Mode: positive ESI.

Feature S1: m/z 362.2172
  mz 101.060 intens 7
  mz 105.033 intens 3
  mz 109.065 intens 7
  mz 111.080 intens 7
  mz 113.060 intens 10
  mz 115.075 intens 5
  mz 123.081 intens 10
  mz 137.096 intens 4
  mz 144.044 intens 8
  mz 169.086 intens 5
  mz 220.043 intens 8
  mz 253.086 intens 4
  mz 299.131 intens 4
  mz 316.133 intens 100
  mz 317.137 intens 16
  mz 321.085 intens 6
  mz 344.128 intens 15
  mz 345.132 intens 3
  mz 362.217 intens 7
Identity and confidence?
Ion formula probably C17H32NO7+. The call may need more than this one scan. Much of the strong signal is not assigned to this ion. Eluted at 270 s.

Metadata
Organism: Streptomyces sp.
Acquired on: Q Exactive
Extract: methanol
Material: culture extract
Method: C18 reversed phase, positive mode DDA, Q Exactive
Time: 14 days
Medium: ISP-2 agar
Project: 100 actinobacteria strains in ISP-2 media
